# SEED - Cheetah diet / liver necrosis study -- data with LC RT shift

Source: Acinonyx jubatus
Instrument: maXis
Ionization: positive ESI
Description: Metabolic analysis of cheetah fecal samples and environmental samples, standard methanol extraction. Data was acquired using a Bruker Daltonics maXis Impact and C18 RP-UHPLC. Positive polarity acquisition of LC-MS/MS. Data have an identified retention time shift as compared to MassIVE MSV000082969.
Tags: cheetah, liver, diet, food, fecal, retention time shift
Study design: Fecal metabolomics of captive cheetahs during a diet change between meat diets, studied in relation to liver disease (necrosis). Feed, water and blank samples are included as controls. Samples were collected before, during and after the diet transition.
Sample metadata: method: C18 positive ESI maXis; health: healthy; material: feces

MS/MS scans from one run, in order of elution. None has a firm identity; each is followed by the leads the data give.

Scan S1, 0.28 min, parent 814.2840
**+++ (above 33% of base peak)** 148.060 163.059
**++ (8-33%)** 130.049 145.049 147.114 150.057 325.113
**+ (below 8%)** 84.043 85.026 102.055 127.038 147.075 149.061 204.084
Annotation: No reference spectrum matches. No formula scored well. Fragments with one fitting formula: 147.075 C5H11N2O3+, 130.049 C5H8NO3+, 102.055 C4H8NO2+.

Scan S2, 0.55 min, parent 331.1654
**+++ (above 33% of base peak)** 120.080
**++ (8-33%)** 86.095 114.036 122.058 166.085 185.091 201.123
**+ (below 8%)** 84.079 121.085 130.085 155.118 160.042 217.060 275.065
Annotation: C18H23N2O4+; most likely C18H22N2O4 as [M+H]+. No structure assigned.
Peaks: 120.080: C8H10N+; 130.085: C6H12NO2+; 155.118: C8H15N2O+; 166.085: C9H12NO2+; 185.091: C8H13N2O3+; 201.123: C9H17N2O3+; 217.060: C11H9N2O3+

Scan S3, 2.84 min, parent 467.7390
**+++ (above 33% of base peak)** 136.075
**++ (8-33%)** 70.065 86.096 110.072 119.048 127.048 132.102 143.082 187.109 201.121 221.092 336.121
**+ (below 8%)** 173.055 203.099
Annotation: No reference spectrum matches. No formula scored well. Fragments with one fitting formula: 173.055 C6H9N2O4+, 132.102 C6H14NO2+, 86.096 C5H12N+, 70.065 C4H8N+.

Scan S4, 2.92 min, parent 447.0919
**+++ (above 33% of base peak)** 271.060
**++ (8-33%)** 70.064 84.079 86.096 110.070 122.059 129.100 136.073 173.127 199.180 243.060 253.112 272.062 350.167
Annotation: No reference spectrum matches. No formula scored well. Precursor loses C6H8O6 to 271.060. Fragments with one fitting formula: 110.070 C5H8N3+, 86.096 C5H12N+.

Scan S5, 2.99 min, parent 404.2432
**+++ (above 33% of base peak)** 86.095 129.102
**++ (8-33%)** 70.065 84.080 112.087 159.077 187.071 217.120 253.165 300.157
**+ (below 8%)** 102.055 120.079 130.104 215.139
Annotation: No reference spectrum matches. No formula scored well. Fragments with one fitting formula: 112.087 C5H10N3+, 102.055 C4H8NO2+, 84.080 C5H10N+, 70.065 C4H8N+.

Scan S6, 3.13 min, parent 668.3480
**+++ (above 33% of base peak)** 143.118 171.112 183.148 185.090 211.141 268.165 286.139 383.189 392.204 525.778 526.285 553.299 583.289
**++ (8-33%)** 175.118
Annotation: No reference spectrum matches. No formula scored well. Fragments with one fitting formula: 143.118 C7H15N2O+.

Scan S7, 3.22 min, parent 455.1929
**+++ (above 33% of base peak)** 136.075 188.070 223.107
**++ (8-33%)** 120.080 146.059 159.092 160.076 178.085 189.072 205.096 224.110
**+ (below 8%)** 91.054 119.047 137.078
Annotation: [M+H]+ of C23H26N4O6; probably NC(CO)C(=O)NC(Cc1ccc(O)cc1)C(=O)NC(Cc1c[nH]c2ccccc12)C(=O)O or a near isomer. Likely class: Polypeptides.
Candidates for C23H26N4O6 [M+H]+, with the chance of each: NC(CO)C(=O)NC(Cc1ccc(O)cc1)C(=O)NC(Cc1c[nH]c2ccccc12)C(=O)O (71%); other (29%)
Peaks: 91.054: C7H7+; 120.080: C8H10N+; 136.075: C8H10NO+; 146.059: C9H8NO+; 159.092: C10H11N2+; 160.076: C10H10NO+; 178.085: C10H12NO2+; 188.070: C11H10NO2+; 205.096: C11H13N2O2+; 223.107: C11H15N2O3+

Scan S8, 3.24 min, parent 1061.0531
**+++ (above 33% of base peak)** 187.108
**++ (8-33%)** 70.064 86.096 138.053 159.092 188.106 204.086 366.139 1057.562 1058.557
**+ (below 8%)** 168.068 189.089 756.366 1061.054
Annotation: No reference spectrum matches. No formula scored well. Fragments with one fitting formula: 159.092 C10H11N2+, 86.096 C5H12N+, 70.064 C4H8N+.

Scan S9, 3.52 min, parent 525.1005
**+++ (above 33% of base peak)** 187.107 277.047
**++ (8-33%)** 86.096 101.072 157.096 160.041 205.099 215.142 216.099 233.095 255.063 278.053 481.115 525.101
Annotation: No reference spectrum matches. No formula scored well. Fragments with one fitting formula: 86.096 C5H12N+.

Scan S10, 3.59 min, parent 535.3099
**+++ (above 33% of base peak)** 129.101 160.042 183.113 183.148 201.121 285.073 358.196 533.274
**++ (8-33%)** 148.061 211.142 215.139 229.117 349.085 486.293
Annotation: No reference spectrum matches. No formula scored well.

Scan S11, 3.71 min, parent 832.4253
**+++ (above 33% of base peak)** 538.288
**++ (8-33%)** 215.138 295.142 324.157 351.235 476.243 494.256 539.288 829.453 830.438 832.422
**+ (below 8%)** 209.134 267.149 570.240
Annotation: C43H58N7O10+; most likely C43H57N7O10 as [M+H]+. No structure assigned.
Candidates for C43H57N7O10 [M+H]+, with the chance of each: CC(C)C(NC(=O)C1CCCN1C(=O)C(CCC(=O)O)NC(=O)C1CCCN1C(=O)C1CCCN1C(=O)C(Cc1ccccc1)NC(=O)C(N)Cc1ccccc1)C(=O)O (in silico) (18%); other (82%)
Peaks: 215.138: C10H19N2O3+; 267.149: C17H19N2O+; 295.142: C18H19N2O2+; 324.157: C20H22NO3+; 494.256: C18H36N7O9+; 539.288: C34H39N2O4+; 570.240: C29H36N3O9+; 832.422: precursor

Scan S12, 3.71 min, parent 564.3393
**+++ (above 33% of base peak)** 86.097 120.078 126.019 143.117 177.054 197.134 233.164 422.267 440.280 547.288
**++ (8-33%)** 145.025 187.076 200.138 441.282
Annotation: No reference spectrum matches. No formula scored well. Fragments with one fitting formula: 126.019 C5H4NO3+, 86.097 C5H12N+.

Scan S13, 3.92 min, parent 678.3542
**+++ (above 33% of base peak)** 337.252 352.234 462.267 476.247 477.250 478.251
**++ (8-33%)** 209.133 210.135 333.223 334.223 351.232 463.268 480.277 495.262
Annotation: Tentatively CC(CCC(=O)NCCS(=O)(=O)O)C1CCC2C3C(O)CC4CC(OC5OC(CO)C(O)C(O)C5O)CCC4(C)C3CC(O)C12C or a related isomer (C32H55NO12S, [M+H]+). A better scan would help confirm this.
Candidates for C32H55NO12S [M+H]+, with the chance of each: CC(CCC(=O)NCCS(=O)(=O)O)C1CCC2C3C(O)CC4CC(OC5OC(CO)C(O)C(O)C5O)CCC4(C)C3CC(O)C12C (31%); other (69%)
Peaks: 333.223: C21H33OS+; 337.252: C24H33O+; 462.267: C22H40NO9+; 476.247: C22H38NO10+; 477.250: C23H41O8S+; 495.262: C23H43O9S+

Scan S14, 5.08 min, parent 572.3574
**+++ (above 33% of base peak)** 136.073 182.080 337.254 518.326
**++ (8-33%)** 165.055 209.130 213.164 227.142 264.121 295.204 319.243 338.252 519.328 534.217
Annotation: Ion formula C33H50NO7+; adduct and structure open. Likely class: Steroids and steroid derivatives.
Peaks: 165.055: C9H9O3+; 182.080: C9H12NO3+; 227.142: C16H19O+; 264.121: C14H18NO4+; 295.204: C21H27O+; 338.252: C16H36NO6+; 518.326: C33H44NO4+ loss of 3 H2O

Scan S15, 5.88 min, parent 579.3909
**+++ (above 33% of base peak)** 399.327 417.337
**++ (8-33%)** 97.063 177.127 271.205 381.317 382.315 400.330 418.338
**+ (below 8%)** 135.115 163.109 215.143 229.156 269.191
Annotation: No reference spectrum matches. No formula scored well. Precursor loses C6H10O5 to 417.337, C6H12O6 to 399.327.
